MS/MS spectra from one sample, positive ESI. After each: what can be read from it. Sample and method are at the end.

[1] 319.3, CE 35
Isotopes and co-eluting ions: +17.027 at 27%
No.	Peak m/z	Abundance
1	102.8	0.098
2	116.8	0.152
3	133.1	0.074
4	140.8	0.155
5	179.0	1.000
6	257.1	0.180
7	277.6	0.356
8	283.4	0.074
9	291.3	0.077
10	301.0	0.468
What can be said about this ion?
Tentative composition C18H39O4+. The call may need more than this one scan. tR 27.4 min.

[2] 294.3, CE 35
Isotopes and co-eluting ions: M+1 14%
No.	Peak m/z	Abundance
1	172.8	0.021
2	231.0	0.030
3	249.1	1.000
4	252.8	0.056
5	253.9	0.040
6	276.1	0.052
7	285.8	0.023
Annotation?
Tentative composition C15H36NO4+. The call may need more than this one scan. tR 27.8 min.

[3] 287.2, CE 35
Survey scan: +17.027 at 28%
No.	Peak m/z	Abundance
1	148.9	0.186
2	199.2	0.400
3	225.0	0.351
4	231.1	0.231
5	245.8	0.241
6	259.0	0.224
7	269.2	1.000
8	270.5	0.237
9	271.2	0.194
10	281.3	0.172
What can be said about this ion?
Tentative composition C16H31O4+. The call may need more than this one scan. tR 28.0 min.

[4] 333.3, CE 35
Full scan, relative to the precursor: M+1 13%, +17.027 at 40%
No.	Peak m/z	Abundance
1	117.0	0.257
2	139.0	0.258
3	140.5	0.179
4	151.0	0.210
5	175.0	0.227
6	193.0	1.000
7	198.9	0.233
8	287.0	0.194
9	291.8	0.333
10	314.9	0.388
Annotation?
Tentative composition C19H41O4+. The call may need more than this one scan. tR 28.1 min.

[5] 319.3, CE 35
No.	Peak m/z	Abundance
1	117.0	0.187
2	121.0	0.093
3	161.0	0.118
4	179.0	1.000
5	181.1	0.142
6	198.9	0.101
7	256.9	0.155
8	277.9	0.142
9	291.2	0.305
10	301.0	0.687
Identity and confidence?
Tentative composition C18H39O4+. The call may need more than this one scan. tR 28.2 min.

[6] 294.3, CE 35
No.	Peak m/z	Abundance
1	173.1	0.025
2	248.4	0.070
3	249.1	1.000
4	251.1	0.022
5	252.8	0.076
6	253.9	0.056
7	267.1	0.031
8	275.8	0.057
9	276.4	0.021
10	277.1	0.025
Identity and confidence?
Tentative composition C15H36NO4+. The call may need more than this one scan. The spectrum may be mixed. tR 28.6 min.

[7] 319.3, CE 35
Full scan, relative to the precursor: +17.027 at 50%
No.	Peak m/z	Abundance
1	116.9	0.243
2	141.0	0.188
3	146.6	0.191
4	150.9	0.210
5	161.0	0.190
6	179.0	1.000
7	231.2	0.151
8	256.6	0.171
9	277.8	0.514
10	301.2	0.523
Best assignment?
Tentative composition C18H39O4+. The call may need more than this one scan. tR 28.8 min.

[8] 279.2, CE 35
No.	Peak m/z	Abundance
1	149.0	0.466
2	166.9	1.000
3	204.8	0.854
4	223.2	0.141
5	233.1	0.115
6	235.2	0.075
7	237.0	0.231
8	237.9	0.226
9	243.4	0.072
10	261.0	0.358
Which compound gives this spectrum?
Tentative composition C16H23O4+. The call may need more than this one scan. tR 29.1 min.

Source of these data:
Instrument: LTQ-FT (Thermo Fisher Scientific)
Sample metadata: blank or medium control
Dataset: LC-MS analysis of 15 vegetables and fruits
